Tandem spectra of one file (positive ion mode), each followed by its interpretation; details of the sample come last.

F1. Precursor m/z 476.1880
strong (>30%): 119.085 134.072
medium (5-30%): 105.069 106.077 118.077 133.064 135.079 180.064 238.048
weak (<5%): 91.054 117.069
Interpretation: Ranked ion formulas (unconfirmed): C24H30NO9+ (92% of fragment height). If right, neutral C24H26O9, [M+NH4]+. If C24H30NO9+: fragments: 238.048 C14H8NO3+, 180.064 C9H10NO3+, 135.079 C9H11O+, 133.064 C9H9O+, 119.085 C9H11+, 117.069 C9H9+, 105.069 C8H9+. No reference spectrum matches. Elutes at 9.7 min.

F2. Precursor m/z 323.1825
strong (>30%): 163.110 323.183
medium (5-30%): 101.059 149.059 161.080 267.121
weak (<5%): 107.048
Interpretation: Best ion formula, uncertain: C18H27O5+. Elutes at 10.7 min.
Candidates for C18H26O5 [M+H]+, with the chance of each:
  CC(C)(C)c1cc(CCC(=O)OCC2(CO)COC2)ccc1O (in silico): 0.14
  not listed: 0.86
Assigned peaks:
  101.059 C5H9O2+
  107.048 C7H7O+
  149.059 C9H9O2+
  161.080 C7H13O4+
  163.110 C11H15O+
  267.121 C14H19O5+
  323.183 precursor

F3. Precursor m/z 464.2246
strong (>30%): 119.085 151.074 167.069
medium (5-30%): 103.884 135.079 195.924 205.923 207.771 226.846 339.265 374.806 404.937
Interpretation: Best ion formula, uncertain: C24H34NO8+. This scan alone may not settle the call. Elutes at 8.7 min.
Assigned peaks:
  119.085 C9H11+
  135.079 C9H11O+
  151.074 C9H11O2+
  167.069 C9H11O3+

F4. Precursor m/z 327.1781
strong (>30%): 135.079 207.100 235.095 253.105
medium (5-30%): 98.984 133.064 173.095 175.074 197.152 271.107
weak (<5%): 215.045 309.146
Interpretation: Best ion formula, uncertain: C17H27O6+. This scan alone may not settle the call. Elutes at 9.1 min.
Assigned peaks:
  133.064 C9H9O+
  135.079 C9H11O+
  173.095 C12H13O+
  175.074 C11H11O2+
  197.152 C12H21O2+
  207.100 C12H15O3+
  253.105 C13H17O5+

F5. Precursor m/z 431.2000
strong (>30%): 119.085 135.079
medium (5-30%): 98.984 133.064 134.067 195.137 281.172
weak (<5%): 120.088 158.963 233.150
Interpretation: Low-mass fragments fit 135.079 C9H11O+, 119.085 C9H11+. No confident formula. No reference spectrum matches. Elutes at 9.2 min.

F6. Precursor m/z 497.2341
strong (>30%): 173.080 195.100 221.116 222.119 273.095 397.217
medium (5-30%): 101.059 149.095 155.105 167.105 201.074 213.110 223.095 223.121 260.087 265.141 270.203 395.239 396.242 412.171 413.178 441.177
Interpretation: Low-mass fragments fit 173.080 C8H13O4+, 155.105 C9H15O2+, 149.095 C10H13O+, 101.059 C5H9O2+. No confident formula. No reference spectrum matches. Elutes at 8.9 min.

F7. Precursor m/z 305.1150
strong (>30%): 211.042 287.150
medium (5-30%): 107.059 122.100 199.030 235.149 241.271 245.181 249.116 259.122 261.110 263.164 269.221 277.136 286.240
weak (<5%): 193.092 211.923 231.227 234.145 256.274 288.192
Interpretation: Composition C20H17O3+; not identified further. This scan alone may not settle the call. Some main peaks are unassigned, so the spectrum may be mixed. Elutes at 9.3 min.

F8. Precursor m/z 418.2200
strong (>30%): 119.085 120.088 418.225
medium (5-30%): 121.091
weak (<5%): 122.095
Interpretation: Low-mass fragments fit 119.085 C9H11+. No confident formula. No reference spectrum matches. Elutes at 10.6 min.

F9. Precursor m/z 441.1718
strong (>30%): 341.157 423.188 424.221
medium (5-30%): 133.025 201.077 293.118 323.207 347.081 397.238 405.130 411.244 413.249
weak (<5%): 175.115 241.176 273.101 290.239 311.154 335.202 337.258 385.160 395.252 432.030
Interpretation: Best ion formula, uncertain: C21H29O10+. This scan alone may not settle the call. Some main peaks are unassigned, so the spectrum may be mixed. Elutes at 8.9 min.

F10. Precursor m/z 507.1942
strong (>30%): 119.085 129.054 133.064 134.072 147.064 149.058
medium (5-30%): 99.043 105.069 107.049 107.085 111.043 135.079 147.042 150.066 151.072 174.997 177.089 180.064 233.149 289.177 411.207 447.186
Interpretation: Low-mass fragments fit 147.064 C6H11O4+, 129.054 C6H9O3+, 119.085 C9H11+, 111.043 C6H7O2+, 107.085 C8H11+, 107.049 C7H7O+, 105.069 C8H9+, 99.043 C5H7O2+. No confident formula. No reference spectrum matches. Elutes at 9.0 min.

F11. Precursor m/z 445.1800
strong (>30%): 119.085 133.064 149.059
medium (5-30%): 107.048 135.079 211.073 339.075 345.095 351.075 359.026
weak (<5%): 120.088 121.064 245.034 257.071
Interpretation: Low-mass fragments fit 135.079 C9H11O+, 119.085 C9H11+, 107.048 C7H7O+. No confident formula. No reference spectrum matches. Elutes at 9.4 min.

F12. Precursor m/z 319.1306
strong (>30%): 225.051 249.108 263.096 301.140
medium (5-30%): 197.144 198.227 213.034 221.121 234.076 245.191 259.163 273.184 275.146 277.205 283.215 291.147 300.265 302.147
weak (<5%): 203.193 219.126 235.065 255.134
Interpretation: Best ion formula, uncertain: C21H19O3+. This scan alone may not settle the call. Some main peaks are unassigned, so the spectrum may be mixed. Elutes at 9.9 min.

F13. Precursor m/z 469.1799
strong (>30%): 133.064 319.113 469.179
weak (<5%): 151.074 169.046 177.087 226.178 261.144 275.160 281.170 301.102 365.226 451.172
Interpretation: Best ion formula, uncertain: C24H30NaO8+. This scan alone may not settle the call. Elutes at 9.2 min.
Assigned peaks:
  133.064 C9H9O+
  169.046 C6H10NaO4+
  177.087 C9H14NaO2+
  275.160 C15H24NaO3+
  301.102 C15H18NaO5+
  319.113 C15H20NaO6+
  469.179 precursor

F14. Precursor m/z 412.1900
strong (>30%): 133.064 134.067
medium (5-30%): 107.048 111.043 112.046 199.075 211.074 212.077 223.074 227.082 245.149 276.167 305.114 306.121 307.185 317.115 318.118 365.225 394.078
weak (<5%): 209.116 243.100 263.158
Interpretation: Low-mass fragments fit 111.043 C6H7O2+, 107.048 C7H7O+. No confident formula. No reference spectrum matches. Elutes at 9.0 min.

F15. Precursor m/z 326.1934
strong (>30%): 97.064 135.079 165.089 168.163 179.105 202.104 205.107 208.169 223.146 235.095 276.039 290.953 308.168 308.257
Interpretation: Composition C17H28NO5+; not identified further. This scan alone may not settle the call. Elutes at 11.3 min.

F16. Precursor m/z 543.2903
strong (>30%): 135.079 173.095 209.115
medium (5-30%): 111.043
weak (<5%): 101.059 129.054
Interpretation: Best ion formula, uncertain: C31H43O8+. Elutes at 11.1 min.
Assigned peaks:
  101.059 C5H9O2+
  111.043 C6H7O2+
  129.054 C6H9O3+
  135.079 C9H11O+
  173.095 C12H13O+
  209.115 C12H17O3+

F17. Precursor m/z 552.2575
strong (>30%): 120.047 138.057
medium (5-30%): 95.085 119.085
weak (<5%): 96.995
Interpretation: Ranked ion formulas (unconfirmed): C28H42NO8S+ (100% of fragment height). If C28H42NO8S+: fragment formulas: 138.057 C4H12NO2S+, 120.047 C4H10NOS+, 119.085 C9H11+, 96.995 CH5O3S+, 95.085 C7H11+. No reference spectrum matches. Elutes at 10.8 min.

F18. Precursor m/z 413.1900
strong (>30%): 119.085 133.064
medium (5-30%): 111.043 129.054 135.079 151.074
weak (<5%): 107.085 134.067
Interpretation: Best ion formula, uncertain: C22H30NaO6+. This scan alone may not settle the call. Elutes at 11.2 min.
Assigned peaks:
  111.043 C6H7O2+
  119.085 C9H11+
  129.054 C6H9O3+
  133.064 C9H9O+
  135.079 C9H11O+
  151.074 C9H11O2+

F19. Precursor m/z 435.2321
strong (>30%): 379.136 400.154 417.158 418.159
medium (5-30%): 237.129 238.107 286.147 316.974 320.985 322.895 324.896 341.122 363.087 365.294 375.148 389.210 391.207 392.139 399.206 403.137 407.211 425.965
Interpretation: Best ion formula, uncertain: C22H36NaO7+. Another ion of the same compound would help confirm this. Some main peaks are unassigned, so the spectrum may be mixed. Elutes at 9.8 min.

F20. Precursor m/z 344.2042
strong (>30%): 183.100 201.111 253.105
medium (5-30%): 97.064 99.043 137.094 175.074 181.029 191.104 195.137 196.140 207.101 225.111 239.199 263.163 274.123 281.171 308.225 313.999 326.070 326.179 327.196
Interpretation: Ion C17H30NO6+, likely [M+NH4]+ of C17H26O6; structure open. Elutes at 9.3 min.
Assigned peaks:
  97.064 C6H9O+
  99.043 C5H7O2+
  137.094 C9H13O+
  175.074 C11H11O2+
  183.100 C10H15O3+
  195.137 C12H19O2+
  201.111 C10H17O4+
  225.111 C12H17O4+
  239.199 C15H27O2+

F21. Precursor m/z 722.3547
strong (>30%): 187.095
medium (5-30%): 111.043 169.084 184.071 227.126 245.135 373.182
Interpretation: Ion C33H56NO16+, likely [M+NH4]+ of C33H52O16; structure open. Likely class: Carboxylic acids and derivatives. Elutes at 8.7 min.
Assigned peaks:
  111.043 C6H7O2+
  169.084 C9H13O3+
  187.095 C9H15O4+
  227.126 C12H19O4+
  373.182 C18H29O8+

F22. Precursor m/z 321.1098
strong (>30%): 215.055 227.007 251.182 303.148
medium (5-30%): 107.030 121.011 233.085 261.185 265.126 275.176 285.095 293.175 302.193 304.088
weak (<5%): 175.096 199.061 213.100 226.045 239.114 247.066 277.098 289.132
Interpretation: Composition C20H17O4+; not identified further. This scan alone may not settle the call. Some main peaks are unassigned, so the spectrum may be mixed. Elutes at 9.3 min.

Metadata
Species: Homo sapiens
Mass spectrometer: LTQ Orbitrap Velos
Preparation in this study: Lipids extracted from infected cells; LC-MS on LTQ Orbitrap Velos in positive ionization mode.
Strain: 2B4
Treatment: mock infection
Method: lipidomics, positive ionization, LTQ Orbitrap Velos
Dose: MOI 5
Time: 0 h post-infection
Material: cells
Data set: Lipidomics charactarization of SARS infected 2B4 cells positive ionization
Tags: proteomics
